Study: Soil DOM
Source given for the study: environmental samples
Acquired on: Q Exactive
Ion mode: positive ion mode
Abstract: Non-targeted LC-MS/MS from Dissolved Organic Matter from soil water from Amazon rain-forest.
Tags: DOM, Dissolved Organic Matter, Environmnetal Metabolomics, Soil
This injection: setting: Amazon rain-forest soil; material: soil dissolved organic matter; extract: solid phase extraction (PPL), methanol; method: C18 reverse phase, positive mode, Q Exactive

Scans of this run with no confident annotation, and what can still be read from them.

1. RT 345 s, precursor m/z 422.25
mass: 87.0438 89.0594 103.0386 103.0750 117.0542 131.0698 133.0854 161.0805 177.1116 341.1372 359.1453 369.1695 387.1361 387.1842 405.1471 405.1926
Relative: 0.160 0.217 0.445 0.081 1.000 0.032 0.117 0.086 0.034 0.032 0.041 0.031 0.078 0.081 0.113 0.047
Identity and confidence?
By mass alone: 161.0805 C7H13O4+, 133.0854 C6H13O3+, 117.0542 C5H9O3+, 103.0750 C5H11O2+, 103.0386 C4H7O3+, 89.0594 C4H9O2+, 87.0438 C4H7O2+.

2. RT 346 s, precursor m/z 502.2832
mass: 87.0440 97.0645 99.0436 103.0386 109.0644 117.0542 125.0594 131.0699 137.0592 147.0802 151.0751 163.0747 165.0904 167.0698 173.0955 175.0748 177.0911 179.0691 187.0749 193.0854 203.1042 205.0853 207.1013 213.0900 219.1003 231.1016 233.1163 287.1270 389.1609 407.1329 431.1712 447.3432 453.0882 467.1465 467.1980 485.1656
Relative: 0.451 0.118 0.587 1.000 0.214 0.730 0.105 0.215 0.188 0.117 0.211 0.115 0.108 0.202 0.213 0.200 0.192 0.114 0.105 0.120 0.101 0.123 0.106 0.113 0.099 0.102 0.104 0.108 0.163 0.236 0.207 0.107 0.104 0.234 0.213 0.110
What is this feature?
By mass alone: 167.0698 C9H11O3+, 165.0904 C10H13O2+, 151.0751 C9H11O2+, 137.0592 C8H9O2+, 131.0699 C6H11O3+, 125.0594 C7H9O2+, 117.0542 C5H9O3+, 109.0644 C7H9O+, 103.0386 C4H7O3+, 99.0436 C5H7O2+, 97.0645 C6H9O+, 87.0440 C4H7O2+.

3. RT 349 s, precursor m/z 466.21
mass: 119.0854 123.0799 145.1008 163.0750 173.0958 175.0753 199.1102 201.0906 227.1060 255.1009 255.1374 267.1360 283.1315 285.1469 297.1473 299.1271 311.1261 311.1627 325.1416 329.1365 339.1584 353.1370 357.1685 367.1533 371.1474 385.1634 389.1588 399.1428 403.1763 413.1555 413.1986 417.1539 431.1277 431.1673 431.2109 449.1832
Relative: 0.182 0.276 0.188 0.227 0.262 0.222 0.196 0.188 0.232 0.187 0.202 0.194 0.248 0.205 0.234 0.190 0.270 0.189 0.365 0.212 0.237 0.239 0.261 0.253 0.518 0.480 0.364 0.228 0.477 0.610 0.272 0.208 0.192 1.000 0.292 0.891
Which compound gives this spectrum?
By mass alone: 145.1008 C11H13+, 123.0799 C8H11O+, 119.0854 C9H11+.
